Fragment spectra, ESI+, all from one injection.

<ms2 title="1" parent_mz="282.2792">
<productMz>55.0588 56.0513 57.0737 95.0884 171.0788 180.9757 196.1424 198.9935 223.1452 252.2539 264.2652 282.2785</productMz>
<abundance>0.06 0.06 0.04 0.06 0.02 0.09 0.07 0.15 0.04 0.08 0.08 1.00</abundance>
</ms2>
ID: Tentative composition C18H36NO+. Possibly formed in the source. Retention 1.9 min.

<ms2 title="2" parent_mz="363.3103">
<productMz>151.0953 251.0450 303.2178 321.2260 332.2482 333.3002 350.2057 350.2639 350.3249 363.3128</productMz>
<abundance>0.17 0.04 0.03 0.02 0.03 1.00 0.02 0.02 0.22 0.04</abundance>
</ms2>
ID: Tentative composition C20H43O5+. Another ion of the same compound would help confirm this. (p = 0.66). Retention 1.9 min.
Peak formulas, by exact mass: m/z 363.3128 precursor | m/z 333.3002 C19H41O4+ (CH2O lost) | m/z 151.0953 C6H15O4+

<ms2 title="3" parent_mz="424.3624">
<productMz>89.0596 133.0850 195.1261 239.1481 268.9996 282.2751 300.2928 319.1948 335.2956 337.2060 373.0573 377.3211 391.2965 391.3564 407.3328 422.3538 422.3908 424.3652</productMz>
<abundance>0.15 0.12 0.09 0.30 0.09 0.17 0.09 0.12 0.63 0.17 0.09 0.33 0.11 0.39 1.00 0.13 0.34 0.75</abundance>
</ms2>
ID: Tentative composition C22H50NO6+. Retention 1.9 min.

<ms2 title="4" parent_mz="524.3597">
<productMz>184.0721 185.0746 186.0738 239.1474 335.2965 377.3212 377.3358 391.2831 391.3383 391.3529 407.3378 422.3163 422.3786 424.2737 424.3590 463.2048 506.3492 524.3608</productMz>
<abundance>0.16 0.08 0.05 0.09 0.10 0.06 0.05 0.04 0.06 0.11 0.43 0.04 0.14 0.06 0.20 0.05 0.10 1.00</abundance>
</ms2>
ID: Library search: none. No formula scored well. Precursor loses H2O to 506.3492. Retention 1.9 min.

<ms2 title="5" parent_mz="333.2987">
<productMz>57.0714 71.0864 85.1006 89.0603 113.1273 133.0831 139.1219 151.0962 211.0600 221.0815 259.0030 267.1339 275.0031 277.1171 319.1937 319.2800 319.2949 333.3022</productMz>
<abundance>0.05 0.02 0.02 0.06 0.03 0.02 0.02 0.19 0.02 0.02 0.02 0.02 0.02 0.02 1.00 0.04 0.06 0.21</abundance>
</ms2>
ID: Tentative composition C19H41O4+. This scan alone may not settle the call. Much of the strong signal is not assigned to this ion. Retention 1.9 min.

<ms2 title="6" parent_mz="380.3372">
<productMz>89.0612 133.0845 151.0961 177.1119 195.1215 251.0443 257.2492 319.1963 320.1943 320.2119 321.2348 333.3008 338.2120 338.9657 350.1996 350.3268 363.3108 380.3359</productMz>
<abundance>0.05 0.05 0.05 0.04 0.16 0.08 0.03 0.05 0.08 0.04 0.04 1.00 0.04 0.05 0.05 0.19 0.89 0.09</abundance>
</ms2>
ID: Tentatively 3,6,9,12-Tetraoxatetracosan-1-ol, CCCCCCCCCCCCOCCOCCOCCOCCO or a related isomer (C20H42O5, [M+NH4]+). Likely class: Organooxygen compounds. (p = 0.60). Retention 1.9 min.
Structure candidates for C20H42O5 [M+NH4]+, most likely first: 3,6,9,12-Tetraoxatetracosan-1-ol, CCCCCCCCCCCCOCCOCCOCCOCCO, p=60% | 2-[2-[2-[2-(3-methylundecoxy)ethoxy]ethoxy]ethoxy]ethanol, CCCCCCCCC(C)CCOCCOCCOCCOCCO, p=3% | other, p=37%
Peak formulas, by exact mass: m/z 380.3359 precursor | m/z 363.3108 C20H43O5+ (NH3 lost) | m/z 333.3008 C19H41O4+ (CH5NO lost) | m/z 195.1215 C8H19O5+ | m/z 151.0961 C6H15O4+

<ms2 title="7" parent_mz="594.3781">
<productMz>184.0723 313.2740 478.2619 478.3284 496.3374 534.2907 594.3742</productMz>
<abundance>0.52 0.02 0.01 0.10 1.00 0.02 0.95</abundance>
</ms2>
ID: Tentatively the lipid PC 21:1;O (C29H56NO9P, [M+H]+). This scan alone may not settle the call. (p = 0.60). Retention 1.8 min.
Peak formulas, by exact mass: m/z 594.3742 precursor | m/z 496.3374 C24H51NO7P+ (C5H6O2 lost) | m/z 478.3284 C24H49NO6P+ | m/z 184.0723 C5H15NO4P+

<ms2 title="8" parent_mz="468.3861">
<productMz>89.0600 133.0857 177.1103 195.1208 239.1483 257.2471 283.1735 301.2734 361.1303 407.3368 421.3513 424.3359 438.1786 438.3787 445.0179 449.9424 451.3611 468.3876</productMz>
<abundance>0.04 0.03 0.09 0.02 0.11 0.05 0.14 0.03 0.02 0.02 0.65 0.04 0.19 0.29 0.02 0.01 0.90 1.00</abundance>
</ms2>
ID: Tentatively Hexaethylene glycol monododecyl ether, CCCCCCCCCCCCOCCOCCOCCOCCOCCOCCO or a related isomer (C24H50O7, [M+NH4]+). Likely class: Organooxygen compounds. (p = 0.54). Retention 1.8 min.
Structure candidates for C24H50O7 [M+NH4]+, most likely first: Hexaethylene glycol monododecyl ether, CCCCCCCCCCCCOCCOCCOCCOCCOCCOCCO, p=54% | other, p=46%
Peak formulas, by exact mass: m/z 468.3876 precursor | m/z 451.3611 C24H51O7+ (NH3 lost) | m/z 421.3513 C23H49O6+ (CH5NO lost) | m/z 283.1735 C12H27O7+ | m/z 257.2471 C16H33O2+ | m/z 239.1483 C10H23O6+

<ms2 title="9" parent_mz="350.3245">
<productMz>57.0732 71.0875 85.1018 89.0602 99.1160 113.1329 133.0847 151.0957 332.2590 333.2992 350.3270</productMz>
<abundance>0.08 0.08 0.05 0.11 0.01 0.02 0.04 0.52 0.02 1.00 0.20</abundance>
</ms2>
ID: Tentatively 2-[2-(2-tridecoxyethoxy)ethoxy]ethanol, CCCCCCCCCCCCCOCCOCCOCCO or a related isomer (C19H40O4, [M+NH4]+). (p = 0.51). Retention 1.9 min.
Structure candidates for C19H40O4 [M+NH4]+, most likely first: 2-[2-(2-tridecoxyethoxy)ethoxy]ethanol, CCCCCCCCCCCCCOCCOCCOCCO, p=35% | 2-[2-[2-(11-methyldodecoxy)ethoxy]ethoxy]ethanol, CC(C)CCCCCCCCCCOCCOCCOCCO, p=5% | other, p=60%
Peak formulas, by exact mass: m/z 350.3270 precursor | m/z 333.2992 C19H41O4+ (NH3 lost) | m/z 151.0957 C6H15O4+ | m/z 85.1018 C6H13+

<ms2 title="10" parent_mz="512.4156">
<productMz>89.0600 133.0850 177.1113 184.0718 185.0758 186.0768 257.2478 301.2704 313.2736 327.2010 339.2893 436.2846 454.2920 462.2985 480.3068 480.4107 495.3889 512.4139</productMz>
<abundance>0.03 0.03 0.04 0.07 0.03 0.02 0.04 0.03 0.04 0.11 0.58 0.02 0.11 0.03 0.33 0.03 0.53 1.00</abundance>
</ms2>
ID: The ion is C26H58NO8+. This scan alone may not settle the call. Retention 1.8 min.

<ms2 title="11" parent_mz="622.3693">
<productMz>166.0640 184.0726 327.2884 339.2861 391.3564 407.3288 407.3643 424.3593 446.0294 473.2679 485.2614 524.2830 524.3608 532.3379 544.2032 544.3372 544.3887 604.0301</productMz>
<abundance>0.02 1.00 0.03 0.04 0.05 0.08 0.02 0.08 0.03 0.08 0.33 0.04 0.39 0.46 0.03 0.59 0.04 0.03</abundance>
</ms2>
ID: Tentatively the lipid PC 22:2;O2 (C30H56NO10P, [M+H]+). (p = 0.59). Retention 1.9 min.
Peak formulas, by exact mass: m/z 544.3372 C28H51NO7P+ (C2H6O3 lost) | m/z 532.3379 C27H51NO7P+ (C3H6O3 lost) | m/z 524.3608 C29H50NO7+ (CH7O3P lost) | m/z 473.2679 C24H42O7P+ | m/z 424.3593 C29H46NO+ | m/z 391.3564 C26H47O2+ | m/z 184.0726 C5H15NO4P+

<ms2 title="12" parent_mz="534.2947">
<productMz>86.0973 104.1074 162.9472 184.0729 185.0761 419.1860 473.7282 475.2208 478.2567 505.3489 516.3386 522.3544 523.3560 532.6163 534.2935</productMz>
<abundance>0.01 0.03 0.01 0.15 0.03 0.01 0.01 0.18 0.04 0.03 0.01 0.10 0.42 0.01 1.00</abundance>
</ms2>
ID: Tentative composition C24H50KNO7P+. Another ion of the same compound would help confirm this. Retention 1.6 min.

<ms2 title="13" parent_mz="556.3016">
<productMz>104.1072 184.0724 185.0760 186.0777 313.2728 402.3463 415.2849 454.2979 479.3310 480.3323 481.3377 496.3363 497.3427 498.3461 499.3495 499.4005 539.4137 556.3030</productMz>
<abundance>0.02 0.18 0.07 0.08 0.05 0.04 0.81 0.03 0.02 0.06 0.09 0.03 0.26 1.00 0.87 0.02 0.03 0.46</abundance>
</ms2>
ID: Tentative composition C28H47NO8P+. This scan alone may not settle the call. Much of the strong signal is not assigned to this ion. Retention 1.6 min.

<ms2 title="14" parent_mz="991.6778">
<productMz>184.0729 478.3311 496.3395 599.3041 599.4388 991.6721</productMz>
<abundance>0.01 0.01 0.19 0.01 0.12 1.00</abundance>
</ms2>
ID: Tentatively the lipid LPC 16:0 (C24H50NO7P, [2M+H]+). Another ion of the same compound would help confirm this. (p = 0.57). Retention 1.7 min.
Peak formulas, by exact mass: m/z 991.6721 precursor | m/z 184.0729 C5H15NO4P+

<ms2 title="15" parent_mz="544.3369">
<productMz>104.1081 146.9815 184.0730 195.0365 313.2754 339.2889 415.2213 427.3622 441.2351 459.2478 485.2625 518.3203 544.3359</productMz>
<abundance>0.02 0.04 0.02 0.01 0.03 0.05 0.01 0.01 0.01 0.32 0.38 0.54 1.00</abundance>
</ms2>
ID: Ion C26H52NNaO7P+, likely [M+Na]+ of C26H52NO7P; structure open. Likely class: Glycerophospholipids. (p = 0.98). Retention 1.7 min.
Peak formulas, by exact mass: m/z 544.3359 precursor | m/z 518.3203 C24H50NNaO7P+ (C2H2 lost) | m/z 485.2625 C23H43NaO7P+ (C3H9N lost) | m/z 459.2478 C21H41NaO7P+ (C5H11N lost) | m/z 339.2889 C21H39O3+ | m/z 313.2754 C19H37O3+ | m/z 146.9815 C2H5NaO4P+

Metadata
Source: Rattus norvegicus
Preparation in this study: Lipid extraction from supraspinatus muscle.
Run details: health: rotator cuff tear; time: 60 days after surgery; setting: right shoulder; material: supraspinatus muscle
Title: Metabolomics Workbench ST000666 - GNPS - Rat Rotator Cuff Lipidomics
